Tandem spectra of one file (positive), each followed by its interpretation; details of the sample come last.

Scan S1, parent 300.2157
95.0857(12) [C7H11+]  121.0647(11) [C8H9O+]  149.0958(100) [C10H13O+]  240.1457(15)  240.1825(12)  247.1689(11) [C16H23O2+ loss of 2 H2O + NH3]  254.1622(15)  254.1977(13)  282.1600(32)  282.1916(11)
Annotation: Ion C16H30NO4+, likely [M+NH4]+ of C16H26O4; structure open. A better scan would help confirm this. Estimated probability 0.86. Eluted at 18.2 min.

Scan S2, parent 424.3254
57.0336(100) [C3H5O+]  59.0492(28) [C3H7O+]  81.0697(6) [C6H9+]  99.0803(26) [C6H11O+]  101.0960(3)  115.0752(13) [C6H11O2+]  117.0906(7) [C6H13O2+]  157.1221(29) [C9H17O2+]  288.0412(4)  392.0885(4)
Annotation: Tentatively C=CCOCC(C)OCC(C)OCC(C)OCC(C)OCC(C)OCC(C)O (C21H42O7, [M+NH4]+). Likely class: Organooxygen compounds. Estimated probability 0.60. Eluted at 18.2 min.
Ranked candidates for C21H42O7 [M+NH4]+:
60% C=CCOCC(C)OCC(C)OCC(C)OCC(C)OCC(C)OCC(C)O
3% C=CCOC(C)COC(C)COC(C)COC(C)COC(C)COC(C)CO (in silico)
37% none of these

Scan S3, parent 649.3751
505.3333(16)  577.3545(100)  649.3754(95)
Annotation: Ion C30H58NaO13+, likely [M+Na]+ of C30H58O13; structure open. Likely class: Carboxylic acids and derivatives. Estimated probability 0.84. Eluted at 18.2 min.
Ranked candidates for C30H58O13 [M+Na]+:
12% CCCCCCCCC(=O)OCCOCCOCCOCCOCCOCCOCCOCCOCCOCCC(=O)O
88% none of these

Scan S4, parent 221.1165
57.0699(10) [C4H9+]  129.0696(34) [C10H9+ loss of C3H8O3]  137.0594(15) [C8H9O2+ loss of C5H8O]  143.0853(11) [C11H11+ loss of C2H6O3]  161.1321(17)  165.0543(26) [C9H9O3+ loss of C4H8]  175.1478(16)  193.1219(25) [C12H17O2+ loss of CO]  203.1426(10)  221.1163(100) [C13H17O3+ (precursor)]
Annotation: Best ion formula, uncertain: C13H17O3+. Estimated probability 0.61. Eluted at 18.2 min.

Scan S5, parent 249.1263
105.0697(18) [C8H9+]  119.0854(15) [C9H11+]  129.0695(18) [C10H9+]  161.0957(15)  175.1478(15)  189.1633(18)  221.1319(16) [C9H21N2O2S+ loss of CO]  231.1163(52) [C10H19N2O2S+ loss of H2O]  231.1737(64)  249.1267(100) [C10H21N2O3S+ (precursor)]
Annotation: Best ion formula, uncertain: C10H21N2O3S+. The call may need more than this one scan. Estimated probability 0.69. Eluted at 18.2 min.

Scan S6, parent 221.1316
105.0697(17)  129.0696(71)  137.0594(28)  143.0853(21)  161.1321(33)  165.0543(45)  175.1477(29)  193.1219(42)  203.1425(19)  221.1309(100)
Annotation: Ion formula C17H17+; adduct and structure open. Eluted at 18.2 min.

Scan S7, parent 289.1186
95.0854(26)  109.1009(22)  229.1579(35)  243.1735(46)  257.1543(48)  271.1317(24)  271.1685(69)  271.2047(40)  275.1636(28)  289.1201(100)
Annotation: Best ion formula, uncertain: C18H18NaO2+. Another ion of the same compound would help confirm this. Eluted at 18.2 min.

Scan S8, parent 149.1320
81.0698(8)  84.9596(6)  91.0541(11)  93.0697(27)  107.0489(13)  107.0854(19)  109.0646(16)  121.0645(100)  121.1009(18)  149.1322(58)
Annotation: Ion formula C11H17+; adduct and structure open. A better scan would help confirm this. Eluted at 18.2 min.

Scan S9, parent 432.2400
107.0489(47) [C7H7O+]  149.0594(100) [C9H9O2+]  205.1218(4) [C13H17O2+]  219.1737(23) [C15H23O+]  303.0887(35) [C13H19O6S+]
Annotation: Best ion formula, uncertain: C21H38NO6S+. Estimated probability 0.66. Eluted at 18.2 min.
Ranked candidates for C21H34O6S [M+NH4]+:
16% CC(C)(C)c1cc(CCC(=O)OCCCCS(=O)(=O)O)cc(C(C)(C)C)c1O (in silico)
84% none of these

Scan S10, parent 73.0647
53.0023(2)  53.0387(4)  55.0543(100) [C4H7+ loss of H2O]  58.0414(2)  73.0647(67) [C4H9O+ (precursor)]
Annotation: Ion C4H9O+, likely [M+H]+ of C4H8O; structure open. Estimated probability 0.95. Eluted at 18.2 min.
Ranked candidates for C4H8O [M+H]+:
47% Butanone, CCC(C)=O
11% 2-methylpropanal, CC(C)C=O
42% none of these

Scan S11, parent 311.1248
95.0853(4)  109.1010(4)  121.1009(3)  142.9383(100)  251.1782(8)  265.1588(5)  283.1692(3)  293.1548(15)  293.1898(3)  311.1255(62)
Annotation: Best ion formula, uncertain: C17H20NaO4+. Another ion of the same compound would help confirm this. Eluted at 18.3 min.

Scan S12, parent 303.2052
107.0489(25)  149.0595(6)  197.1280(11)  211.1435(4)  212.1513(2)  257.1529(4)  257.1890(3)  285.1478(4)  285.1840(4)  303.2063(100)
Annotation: Ranked ion formulas (unconfirmed): C18H27N2O2+ 0.21. Eluted at 18.3 min.

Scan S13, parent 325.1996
57.0700(5) [C4H9+]  115.0388(2)  181.0491(5) [C9H9O4+]  209.1167(75) [C12H17O3+]  219.1018(2)  237.1115(100) [C13H17O4+ loss of C5H12O]  251.1274(3)  269.1375(10) [C14H21O5+ loss of C4H8]  279.1760(3)  307.1707(10)
Annotation: Ion C18H29O5+, likely [M+H]+ of C18H28O5; structure open. A better scan would help confirm this. Estimated probability 0.77. Eluted at 18.3 min.

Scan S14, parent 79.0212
61.0107(20) [C2H5S+ loss of H2O]  62.0185(4)  62.9899(2)  63.9977(52)  79.0211(100) [C2H7OS+ (precursor)]
Annotation: Dimethyl sulfoxide, C[S+](C)[O-]; C2H6OS, [M+H]+. No standard was run. Estimated probability 0.90. Eluted at 18.3 min.
Ranked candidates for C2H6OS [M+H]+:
90% Dimethyl sulfoxide, C[S+](C)[O-]
10% none of these

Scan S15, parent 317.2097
95.0853(18) [C7H11+]  109.1010(23) [C8H13+]  122.0809(64)  253.1947(13) [C19H25+ loss of CH2O2 + H2O]  271.1684(21) [C18H23O2+ loss of C2H6O]  271.2048(32) [C19H27O+ loss of CH2O2]  285.1465(13)  299.1627(26)  299.1996(35) [C20H27O2+ loss of H2O]  317.2095(100) [C20H29O3+ (precursor)]
Annotation: Best ion formula, uncertain: C20H29O3+. Estimated probability 0.88. Eluted at 18.3 min.
Ranked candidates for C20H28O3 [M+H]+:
21% CC(C)(O)c1ccc2c(c1)CCC1C(C)(C(=O)O)CCCC21C
12% 12-hydroxy-kaura-9(11),16-dien-18-oic acid, C=C1CC23CCC4C(C)(C(=O)O)CCCC4(C)C2=CC(O)C1C3
3% CC1(C(=O)O)CCCC2(C)C3=CCC4CC3(C=C4CO)CCC12
64% none of these

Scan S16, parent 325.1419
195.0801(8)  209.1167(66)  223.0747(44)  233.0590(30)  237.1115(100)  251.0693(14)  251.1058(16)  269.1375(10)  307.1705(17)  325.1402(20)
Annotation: Probably not a sample metabolite as such: calcium adduct ion, CaC14H25N2O4+. Estimated probability 0.59. Eluted at 18.3 min.

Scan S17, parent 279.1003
167.0852(15) [C13H11+]  179.0853(6) [C14H11+]  195.0800(29) [C14H11O+ loss of C4H4O2]  205.0643(3)  219.1736(2)  223.0747(100) [C15H11O2+ loss of C3H4O]  233.0591(18) [C16H9O2+ loss of C2H6O]  247.1682(5)  251.0695(27) [C16H11O3+ loss of C2H4]  261.1843(4)
Annotation: Ion C18H15O3+, likely [M+H]+ of C18H14O3; structure open. Estimated probability 0.81. Eluted at 18.3 min.
Ranked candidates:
49% 2-ethoxy-3-phenylnaphthalene-1,4-dione, CCOC1=C(c2ccccc2)C(=O)c2ccccc2C1=O as [M+H]+
7% 2-ethoxy-6-phenylnaphthalene-1,4-dione, CCOC1=CC(=O)c2cc(-c3ccccc3)ccc2C1=O as [M+H]+
4% ethyl 2-[3-(2-hydroxyphenyl)prop-2-enoyl]benzoate, CCOC(=O)c1ccccc1C(=O)C=Cc1ccccc1O as [M+H-H2O]+
3% CCOC1=C(c2ccccc2)C(=O)C(=O)c2ccccc21 as [M+H]+ (in silico)
37% none of these

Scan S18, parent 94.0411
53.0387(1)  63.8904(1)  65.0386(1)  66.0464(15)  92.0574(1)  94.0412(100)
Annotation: Precursor loses CO to 66.0464. Small ions: 65.0386 C5H5+, 53.0387 C4H5+. Eluted at 18.3 min.

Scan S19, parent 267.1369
105.0333(11) [C7H5O+]  105.0697(100) [C8H9+]  119.0853(76) [C9H11+]  149.0594(20) [C9H9O2+]  221.1320(29) [C17H17+ loss of CH2O2]  231.1162(32) [C18H15+ loss of 2 H2O]  249.1267(32) [C18H17O+ loss of H2O]  249.1844(11)  253.0851(40)  267.1374(34) [C18H19O2+ (precursor)]
Annotation: Best ion formula, uncertain: C18H19O2+. Estimated probability 0.64. Eluted at 18.3 min.

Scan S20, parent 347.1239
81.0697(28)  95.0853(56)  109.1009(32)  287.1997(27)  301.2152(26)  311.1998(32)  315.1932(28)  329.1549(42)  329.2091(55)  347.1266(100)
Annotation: Best ion formula, uncertain: C20H20NaO4+. Another ion of the same compound would help confirm this. Eluted at 18.4 min.

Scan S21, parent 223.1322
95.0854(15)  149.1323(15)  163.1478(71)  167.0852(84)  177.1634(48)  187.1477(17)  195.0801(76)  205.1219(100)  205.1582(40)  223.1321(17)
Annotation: Ion C13H19O3+, likely [M+H]+ of C13H18O3; structure open. Eluted at 18.4 min.

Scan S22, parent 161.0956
91.0541(2) [C7H7+ loss of C4H6O]  105.0697(13) [C8H9+ loss of C3H4O]  119.0853(8) [C9H11+ loss of C2H2O]  128.9767(26)  132.9584(2)  133.0645(6) [C9H9O+ loss of C2H4]  133.1009(15) [C10H13+ loss of CO]  146.0725(2)  146.9740(2)  161.0958(100) [C11H13O+ (precursor)]
Annotation: Ion formula C11H13O+; adduct and structure open. Estimated probability 1.00. Eluted at 18.4 min.

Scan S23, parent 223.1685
95.0853(19) [C7H11+]  121.1009(19) [C9H13+]  149.1322(22) [C11H17+ loss of C3H6O2]  163.1477(100) [C12H19+ loss of C2H4O2]  167.0851(61)  177.1634(53) [C13H21+ loss of CH2O2]  195.0800(54)  205.1219(75)  205.1582(55) [C14H21O+ loss of H2O]  223.1685(57) [C14H23O2+ (precursor)]
Annotation: Ion C14H23O2+, likely [M+H]+ of C14H22O2; structure open. Estimated probability 0.87. Eluted at 18.4 min.

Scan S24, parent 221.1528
57.0700(21) [C4H9+]  137.0594(7) [C8H9O2+ loss of C6H12]  161.0958(45) [C11H13O+ loss of C3H8O]  165.0543(100)  175.1114(16) [C12H15O+ loss of C2H6O]  175.1478(9) [C13H19+ loss of CH2O2]  179.1062(70) [C11H15O2+ loss of C3H6]  193.1219(8) [C12H17O2+ loss of C2H4]  203.1062(24)  221.1523(11) [C14H21O2+ (precursor)]
Annotation: Ion C14H21O2+, likely [M+H]+ of C14H20O2; structure open. Estimated probability 0.74. Eluted at 18.4 min.

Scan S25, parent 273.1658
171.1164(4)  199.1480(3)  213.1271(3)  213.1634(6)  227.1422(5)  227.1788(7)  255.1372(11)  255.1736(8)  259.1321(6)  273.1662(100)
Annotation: Small ions: 171.1164 C13H15+. Eluted at 18.4 min.

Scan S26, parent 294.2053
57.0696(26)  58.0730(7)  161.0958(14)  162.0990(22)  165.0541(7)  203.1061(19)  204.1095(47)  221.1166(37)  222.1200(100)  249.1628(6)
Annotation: Best ion formula, uncertain: C17H28NO3+. Much of the strong signal is not assigned to this ion. Eluted at 18.4 min.

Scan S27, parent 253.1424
57.0699(5) [C4H9+]  165.0543(34) [C9H9O3+ loss of C5H12O]  179.1062(16) [C11H15O2+ loss of C3H6O2]  193.1220(3)  221.1166(100) [C13H17O3+ loss of CH4O]  253.1424(3) [C14H21O4+ (precursor)]
Annotation: Ion C14H21O4+, likely [M+H]+ of C14H20O4; structure open. A better scan would help confirm this. Estimated probability 0.77. Eluted at 18.4 min.

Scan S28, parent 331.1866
95.0854(4) [C7H11+]  98.9840(4)  267.1736(3)  275.1266(4)  285.1840(7)  295.1673(4)  299.1609(63) [C17H24NaO3+ loss of CH4O]  313.1788(8) [C18H26NaO3+ loss of H2O]  313.2155(9)  331.1873(100) [C18H28NaO4+ (precursor)]
Annotation: Best ion formula, uncertain: C18H28NaO4+. A better scan would help confirm this. Estimated probability 0.81. Eluted at 18.5 min.

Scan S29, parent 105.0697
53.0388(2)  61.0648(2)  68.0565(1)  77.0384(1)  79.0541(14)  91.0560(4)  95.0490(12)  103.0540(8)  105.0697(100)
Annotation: Ion formula C8H9+; adduct and structure open. Eluted at 18.5 min.

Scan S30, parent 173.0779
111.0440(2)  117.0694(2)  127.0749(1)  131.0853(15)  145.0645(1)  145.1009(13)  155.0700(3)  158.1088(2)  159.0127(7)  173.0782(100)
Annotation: Best ion formula, uncertain: C6H14NaO4+. Another ion of the same compound would help confirm this. Eluted at 18.5 min.

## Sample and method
Acquired on: Q Exactive HF
Preparation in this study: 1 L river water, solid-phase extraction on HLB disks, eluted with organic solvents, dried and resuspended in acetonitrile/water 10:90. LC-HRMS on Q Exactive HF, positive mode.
Sample: extract: solid-phase extraction (HLB disk), acetonitrile/water 10:90; material: river surface water; setting: river, Luxembourg monitoring; method: LC-HRMS Q Exactive HF, positive mode
Dataset: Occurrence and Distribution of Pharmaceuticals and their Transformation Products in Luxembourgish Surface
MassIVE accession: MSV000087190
